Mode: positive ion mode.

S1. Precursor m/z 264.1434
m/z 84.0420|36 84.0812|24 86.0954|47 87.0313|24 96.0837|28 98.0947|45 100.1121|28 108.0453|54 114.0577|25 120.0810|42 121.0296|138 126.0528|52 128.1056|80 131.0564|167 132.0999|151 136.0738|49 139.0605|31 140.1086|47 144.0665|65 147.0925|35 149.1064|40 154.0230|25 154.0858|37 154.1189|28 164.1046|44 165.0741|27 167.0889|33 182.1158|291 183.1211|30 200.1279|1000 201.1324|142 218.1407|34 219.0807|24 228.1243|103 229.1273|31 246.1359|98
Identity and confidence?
Tentative composition C11H22NO6+. A better scan would help confirm this. RT = 0.4 min.
Annotated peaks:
  86.0954: C5H12N+ (loss of C6H10O6)
  120.0810: C8H10N+ (loss of C3H12O6)
  128.1056: C7H14NO+ (loss of C4H8O5)
  182.1158: C10H16NO2+ (loss of CH6O4)
  200.1279: C10H18NO3+ (loss of CH2O2 + H2O)

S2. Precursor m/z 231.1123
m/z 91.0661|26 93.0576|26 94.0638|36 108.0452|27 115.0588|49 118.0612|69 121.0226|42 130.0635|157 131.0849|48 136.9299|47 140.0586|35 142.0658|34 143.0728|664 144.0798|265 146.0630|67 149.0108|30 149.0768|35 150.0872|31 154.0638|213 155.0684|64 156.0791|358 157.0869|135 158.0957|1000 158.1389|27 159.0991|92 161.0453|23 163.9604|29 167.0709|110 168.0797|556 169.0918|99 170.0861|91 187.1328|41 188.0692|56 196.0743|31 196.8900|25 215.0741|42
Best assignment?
Likely Tetrahydroharman-3-carboxylic acid, CC1NC(C(=O)O)Cc2c1[nH]c1ccccc21 (C13H14N2O2, [M+H]+). Likely class: Harmala alkaloids. A better scan would help confirm this. RT = 1.7 min.
Annotated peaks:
  131.0849: C10H11+ (loss of C3H4N2O2)
  143.0728: C10H9N+•
  144.0798: C10H10N+ (loss of C3H5NO2)
  154.0638: C11H8N+ (loss of C2H7NO2)
  158.0957: C11H12N+ (loss of C2H3NO2)
  168.0797: C12H10N+ (loss of CH5NO2)
  188.0692: C11H10NO2+ (loss of C2H5N)
Ranked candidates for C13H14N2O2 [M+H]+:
  Tetrahydroharman-3-carboxylic acid, CC1NC(C(=O)O)Cc2c1[nH]c1ccccc21 (0.80)
  none of these (0.20)

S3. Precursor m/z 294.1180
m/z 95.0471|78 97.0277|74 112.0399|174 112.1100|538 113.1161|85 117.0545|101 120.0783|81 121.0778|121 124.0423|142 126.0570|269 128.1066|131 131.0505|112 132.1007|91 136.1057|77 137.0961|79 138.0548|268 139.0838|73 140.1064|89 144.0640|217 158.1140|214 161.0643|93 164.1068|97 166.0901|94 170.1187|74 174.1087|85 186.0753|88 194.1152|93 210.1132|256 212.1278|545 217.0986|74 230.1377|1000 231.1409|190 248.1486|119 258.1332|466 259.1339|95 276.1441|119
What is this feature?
Tentative composition C11H20NO8+. RT = 0.4 min

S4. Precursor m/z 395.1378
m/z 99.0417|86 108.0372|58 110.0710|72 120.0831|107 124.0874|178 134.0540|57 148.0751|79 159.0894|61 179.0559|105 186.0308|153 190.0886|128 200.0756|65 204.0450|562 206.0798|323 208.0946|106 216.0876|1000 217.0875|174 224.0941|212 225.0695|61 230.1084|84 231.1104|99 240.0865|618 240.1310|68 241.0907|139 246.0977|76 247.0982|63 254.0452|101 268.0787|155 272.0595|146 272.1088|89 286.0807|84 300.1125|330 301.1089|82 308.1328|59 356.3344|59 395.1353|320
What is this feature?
C17H23N4O5S+; most likely C17H22N4O5S as [M+H]+. No structure assigned. Likely class: Benzene and substituted derivatives. A better scan would help confirm this. RT = 2.8 min.
Annotated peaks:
  110.0710: C5H8N3+
  120.0831: C5H14NS+
  124.0874: C6H10N3+
  148.0751: C9H10NO+
  179.0559: C7H7N4O2+
  190.0886: C8H16NO2S+
  206.0798: C11H12NO3+ (loss of C6H11N3O2S)
  208.0946: C9H12N4O2+•
  216.0876: C12H12N2O2+•
  224.0941: C8H18NO4S+ (loss of C9H5N3O)
  225.0695: C10H13N2O2S+ (loss of C7H10N2O3)
  240.0865: C11H14NO5+ (loss of C6H9N3S)
  254.0452: C14H8NO4+ (loss of C3H15N3OS)
  268.0787: C16H14NOS+ (loss of CH9N3O4)
  272.0595: C11H14NO5S+ (loss of C6H9N3)
  272.1088: C16H18NOS+ (loss of CH5N3O4)
  286.0807: C14H12N3O4+ (loss of C3H11NOS)
  300.1125: C13H20N2O4S+•
  395.1353: C17H23N4O5S+ precursor
Ranked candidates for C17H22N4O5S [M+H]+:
  Cc1cc(C)nc(NS(=O)(=O)c2ccc(NC3CC(O)C(CO)O3)cc2)n1 (in silico) (0.14)
  none of these (0.86)

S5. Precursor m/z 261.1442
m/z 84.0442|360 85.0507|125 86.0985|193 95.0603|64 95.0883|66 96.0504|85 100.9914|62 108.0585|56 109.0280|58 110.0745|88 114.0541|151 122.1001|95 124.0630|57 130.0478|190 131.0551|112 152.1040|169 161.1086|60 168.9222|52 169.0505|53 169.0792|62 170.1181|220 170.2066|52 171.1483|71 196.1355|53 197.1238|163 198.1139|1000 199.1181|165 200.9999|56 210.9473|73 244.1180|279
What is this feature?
Composition C11H21N2O5+; not identified further. A better scan would help confirm this. RT = 0.8 min

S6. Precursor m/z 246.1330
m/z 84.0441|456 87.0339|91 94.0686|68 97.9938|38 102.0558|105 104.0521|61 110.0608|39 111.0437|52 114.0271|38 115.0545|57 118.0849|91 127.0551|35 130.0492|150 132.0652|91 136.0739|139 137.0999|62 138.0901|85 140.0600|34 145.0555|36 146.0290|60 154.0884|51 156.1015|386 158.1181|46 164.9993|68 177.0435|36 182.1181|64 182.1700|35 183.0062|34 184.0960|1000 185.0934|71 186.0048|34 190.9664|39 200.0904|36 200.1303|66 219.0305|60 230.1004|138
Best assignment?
C11H20NO5+; most likely C11H19NO5 as [M+H]+. No structure assigned. RT = 0.4 min.
Annotated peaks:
  84.0441: C4H6NO+ (loss of C7H14O4)
  111.0437: C6H7O2+ (loss of C5H13NO3)
  115.0545: C9H7+ (loss of C2H13NO5)
  118.0849: C5H12NO2+ (loss of C6H8O3)
  130.0492: C5H8NO3+ (loss of C6H12O2)
  132.0652: C5H10NO3+ (loss of C6H10O2)
  138.0901: C8H12NO+ (loss of C3H8O4)
  156.1015: C8H14NO2+ (loss of C3H6O3)
  158.1181: C8H16NO2+ (loss of C3H4O3)
  182.1181: C10H16NO2+ (loss of CH2O2 + H2O)
  184.0960: C9H14NO3+ (loss of C2H6O2)
  230.1004: C10H16NO5+ (loss of CH4)

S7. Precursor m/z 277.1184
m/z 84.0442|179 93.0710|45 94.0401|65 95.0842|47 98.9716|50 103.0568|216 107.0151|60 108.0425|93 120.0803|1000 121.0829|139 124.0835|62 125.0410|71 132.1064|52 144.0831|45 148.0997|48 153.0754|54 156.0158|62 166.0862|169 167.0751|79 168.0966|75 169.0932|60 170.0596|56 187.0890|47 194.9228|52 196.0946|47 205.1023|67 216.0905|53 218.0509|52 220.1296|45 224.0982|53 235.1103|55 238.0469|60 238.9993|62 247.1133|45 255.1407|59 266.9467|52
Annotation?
Tentative composition C14H17N2O4+. Likely class: Carboxylic acids and derivatives. RT = 2.8 min.
Annotated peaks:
  84.0442: C4H6NO+ (loss of C10H11NO3)
  95.0842: C7H11+ (loss of C7H6N2O4)
  120.0803: C8H10N+ (loss of C6H7NO4)
  166.0862: C9H12NO2+ (loss of C5H5NO2)
  170.0596: C11H8NO+ (loss of C3H9NO3)
Ranked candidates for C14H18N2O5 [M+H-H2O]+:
  Glutamylphenylalanine, NC(CCC(=O)NC(Cc1ccccc1)C(=O)O)C(=O)O (0.28)
  none of these (0.72)

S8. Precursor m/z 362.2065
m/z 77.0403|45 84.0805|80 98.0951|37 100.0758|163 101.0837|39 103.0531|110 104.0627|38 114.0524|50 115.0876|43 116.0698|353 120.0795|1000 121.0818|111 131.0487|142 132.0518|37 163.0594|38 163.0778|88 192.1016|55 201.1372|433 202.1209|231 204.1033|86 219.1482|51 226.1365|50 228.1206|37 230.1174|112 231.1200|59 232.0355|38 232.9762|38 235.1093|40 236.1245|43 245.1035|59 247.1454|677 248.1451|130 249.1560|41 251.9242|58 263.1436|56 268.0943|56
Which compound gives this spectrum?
Tentatively Val-Phe-Pro, CC(C)C(N)C(=O)NC(Cc1ccccc1)C(=O)N1CCCC1C(=O)O or a related isomer (C19H27N3O4, [M+H]+). RT = 2.9 min.
Annotated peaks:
  84.0805: C5H10N+
  100.0758: C5H10NO+
  103.0531: C8H7+
  116.0698: C5H10NO2+
  120.0795: C8H10N+
  131.0487: C9H7O+
  192.1016: C11H14NO2+ (loss of C8H14N2O2)
  201.1372: C13H17N2+ (loss of C6H11NO4)
  202.1209: C13H16NO+ (loss of C6H12N2O3)
  219.1482: C13H19N2O+ (loss of C6H9NO3)
  230.1174: C14H16NO2+ (loss of C5H12N2O2)
Ranked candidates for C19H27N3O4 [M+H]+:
  Val-Phe-Pro, CC(C)C(N)C(=O)NC(Cc1ccccc1)C(=O)N1CCCC1C(=O)O (0.07)
  Phe-Val-Pro, CC(C)C(NC(=O)C(N)Cc1ccccc1)C(=O)N1CCCC1C(=O)O (0.05)
  none of these (0.88)

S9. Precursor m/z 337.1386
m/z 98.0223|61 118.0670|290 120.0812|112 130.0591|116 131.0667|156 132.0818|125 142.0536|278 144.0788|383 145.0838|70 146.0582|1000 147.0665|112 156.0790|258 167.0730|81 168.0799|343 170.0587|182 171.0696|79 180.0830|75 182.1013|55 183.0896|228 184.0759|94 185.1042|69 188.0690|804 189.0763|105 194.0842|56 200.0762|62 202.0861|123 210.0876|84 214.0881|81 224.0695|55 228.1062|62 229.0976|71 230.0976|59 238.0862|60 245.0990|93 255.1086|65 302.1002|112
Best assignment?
Composition C16H21N2O6+; not identified further. A better scan would help confirm this. RT = 0.9 min

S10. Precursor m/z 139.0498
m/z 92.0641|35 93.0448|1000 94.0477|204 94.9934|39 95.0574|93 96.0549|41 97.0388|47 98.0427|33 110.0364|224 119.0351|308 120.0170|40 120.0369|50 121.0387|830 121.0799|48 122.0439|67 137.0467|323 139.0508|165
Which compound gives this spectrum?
Likely Urocanic acid, O=C(O)C=Cc1cnc[nH]1 (C6H6N2O2, [M+H]+). RT = 0.3 min.
Annotated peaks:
  93.0448: C5H5N2+ (loss of CH2O2)
  97.0388: C4H5N2O+ (loss of C2H2O)
  121.0387: C6H5N2O+ (loss of H2O)
Ranked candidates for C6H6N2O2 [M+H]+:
  Urocanic acid, O=C(O)C=Cc1cnc[nH]1 (0.83)
  2-(1H-pyrimidin-6-ylidene)acetic acid, O=C(O)C=C1C=CN=CN1 (0.06)
  none of these (0.11)

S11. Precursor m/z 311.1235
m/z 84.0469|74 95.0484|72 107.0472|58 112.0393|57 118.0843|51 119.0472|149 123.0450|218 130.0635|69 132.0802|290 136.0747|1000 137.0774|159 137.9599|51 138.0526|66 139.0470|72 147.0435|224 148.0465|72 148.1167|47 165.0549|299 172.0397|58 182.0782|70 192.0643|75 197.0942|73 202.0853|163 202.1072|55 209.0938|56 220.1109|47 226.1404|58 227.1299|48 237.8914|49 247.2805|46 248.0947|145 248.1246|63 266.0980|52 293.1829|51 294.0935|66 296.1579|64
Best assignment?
Tentatively Glutamyltyrosine, NC(CCC(=O)NC(Cc1ccc(O)cc1)C(=O)O)C(=O)O (C14H18N2O6, [M+H]+). RT = 0.6 min.
Annotated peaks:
  95.0484: C6H7O+
  112.0393: C5H6NO2+ (loss of C9H13NO4)
  132.0802: C9H10N+ (loss of C5H9NO6)
  136.0747: C8H10NO+ (loss of C6H9NO5)
  147.0435: C9H7O2+ (loss of C5H12N2O4)
  165.0549: C9H9O3+ (loss of C5H10N2O3)
  192.0643: C10H10NO3+ (loss of C4H9NO3)
  202.0853: C12H12NO2+ (loss of C2H7NO4)
  202.1072: C9H16NO4+ (loss of C5H3NO2)
Ranked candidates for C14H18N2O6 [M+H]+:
  Glutamyltyrosine, NC(CCC(=O)NC(Cc1ccc(O)cc1)C(=O)O)C(=O)O (0.55)
  alpha-Glutamyl-Tyrosine, NC(CCC(=O)O)C(=O)NC(Cc1ccc(O)cc1)C(=O)O (0.06)
  tyrosylglutamic acid, NC(Cc1ccc(O)cc1)C(=O)NC(CCC(=O)O)C(=O)O (0.04)
  none of these (0.35)

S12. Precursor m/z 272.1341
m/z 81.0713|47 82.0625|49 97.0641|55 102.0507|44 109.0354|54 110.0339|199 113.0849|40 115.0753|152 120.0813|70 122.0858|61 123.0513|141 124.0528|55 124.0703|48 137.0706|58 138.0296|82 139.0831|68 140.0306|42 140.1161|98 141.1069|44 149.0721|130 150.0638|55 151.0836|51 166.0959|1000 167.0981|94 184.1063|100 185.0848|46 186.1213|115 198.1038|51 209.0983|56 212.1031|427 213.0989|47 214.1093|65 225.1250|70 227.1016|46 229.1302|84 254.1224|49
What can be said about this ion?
Tentative composition C10H18N5O4+. RT = 0.4 min.
Annotated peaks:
  97.0641: C6H9O+ (loss of C4H9N5O3)
  110.0339: C4H4N3O+ (loss of C6H14N2O3)
  115.0753: C6H11O2+ (loss of C4H7N5O2)
  120.0813: C8H10N+ (loss of C2H8N4O4)
  137.0706: C7H9N2O+ (loss of C3H9N3O3)
  138.0296: C5H4N3O2+ (loss of C5H14N2O2)
  166.0959: C8H12N3O+ (loss of C2H6N2O3)
  184.1063: C8H14N3O2+ (loss of C2H4N2O2)
  212.1031: C9H14N3O3+ (loss of CH4N2O)
  229.1302: C9H17N4O3+ (loss of HNCO)
  254.1224: C10H16N5O3+ (loss of H2O)

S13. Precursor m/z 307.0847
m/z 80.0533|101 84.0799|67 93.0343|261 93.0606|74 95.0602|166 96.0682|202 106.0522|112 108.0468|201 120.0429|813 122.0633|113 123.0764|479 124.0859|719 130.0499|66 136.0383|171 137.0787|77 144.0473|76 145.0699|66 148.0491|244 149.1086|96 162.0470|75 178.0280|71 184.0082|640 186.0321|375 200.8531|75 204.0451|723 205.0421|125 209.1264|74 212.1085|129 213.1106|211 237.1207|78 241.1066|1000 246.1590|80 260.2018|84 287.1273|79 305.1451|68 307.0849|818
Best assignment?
Tentatively Cc1cc(C)nc(NS(=O)(=O)c2ccc(NC=O)cc2)n1 (C13H14N4O3S, [M+H]+). Likely class: Benzene and substituted derivatives. RT = 2.6 min.
Annotated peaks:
  84.0799: C5H10N+
  95.0602: C5H7N2+
  106.0522: C6H6N2+•
  108.0468: C3H10NOS+ (loss of C10H5N3O2)
  124.0859: C6H10N3+ (loss of C7H5NO3S)
  130.0499: C5H8NO3+ (loss of C8H7N3S)
  136.0383: C7H6NO2+ (loss of C6H9N3OS)
  144.0473: C6H10NOS+ (loss of C7H5N3O2)
  148.0491: C7H6N3O+ (loss of C6H9NO2S)
  186.0321: C6H8N3O2S+ (loss of C7H7NO)
  204.0451: C9H8N4S+•
  205.0421: C10H9N2OS+ (loss of C3H6N2O2)
  241.1066: C13H13N4O+ (loss of H2O2S)
  307.0849: C13H15N4O3S+ precursor
Ranked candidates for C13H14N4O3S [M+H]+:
  Cc1cc(C)nc(NS(=O)(=O)c2ccc(NC=O)cc2)n1 (0.69)
  none of these (0.31)

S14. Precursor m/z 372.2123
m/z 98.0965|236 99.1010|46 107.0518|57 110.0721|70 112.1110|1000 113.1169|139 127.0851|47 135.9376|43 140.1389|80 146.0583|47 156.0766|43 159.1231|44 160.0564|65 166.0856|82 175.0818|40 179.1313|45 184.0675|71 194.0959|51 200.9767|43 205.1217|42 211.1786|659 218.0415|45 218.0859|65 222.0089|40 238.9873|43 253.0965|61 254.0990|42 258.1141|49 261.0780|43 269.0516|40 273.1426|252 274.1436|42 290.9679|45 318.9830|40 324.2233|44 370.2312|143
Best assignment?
Low-mass fragments fit 112.1110 C7H14N+, 98.0965 C6H12N+. Formula candidates: C17H30N3O6+ (61% of fragment height). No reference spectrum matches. RT = 2.8 min

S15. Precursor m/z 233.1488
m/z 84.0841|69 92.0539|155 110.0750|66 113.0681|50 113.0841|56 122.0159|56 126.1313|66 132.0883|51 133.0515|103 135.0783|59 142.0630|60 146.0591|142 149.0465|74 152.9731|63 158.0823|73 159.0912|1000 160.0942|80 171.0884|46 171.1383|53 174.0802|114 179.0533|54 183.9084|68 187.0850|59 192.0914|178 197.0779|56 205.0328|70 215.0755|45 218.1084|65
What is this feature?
Tentative composition C10H21N2O4+. A better scan would help confirm this. RT = 0.6 min

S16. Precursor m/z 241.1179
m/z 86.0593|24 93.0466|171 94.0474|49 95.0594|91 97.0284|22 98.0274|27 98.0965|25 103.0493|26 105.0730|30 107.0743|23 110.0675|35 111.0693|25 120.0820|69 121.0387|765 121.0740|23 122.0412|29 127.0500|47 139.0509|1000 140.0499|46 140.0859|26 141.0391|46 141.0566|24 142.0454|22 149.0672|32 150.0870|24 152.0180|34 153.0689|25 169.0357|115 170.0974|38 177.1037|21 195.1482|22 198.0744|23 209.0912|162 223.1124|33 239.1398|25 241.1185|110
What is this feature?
Tentative composition C11H17N2O4+. A better scan would help confirm this. RT = 0.5 min

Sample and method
Species: Mus musculus
Mass spectrometer: impact
Study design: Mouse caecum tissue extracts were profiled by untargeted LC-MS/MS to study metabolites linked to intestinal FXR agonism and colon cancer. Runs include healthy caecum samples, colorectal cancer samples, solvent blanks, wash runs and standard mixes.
This injection: health: healthy; material: caecum tissue; method: C18 RP-UHPLC, Bruker Maxis Impact, positive ESI; extract: methanol-water (1:1)
Project: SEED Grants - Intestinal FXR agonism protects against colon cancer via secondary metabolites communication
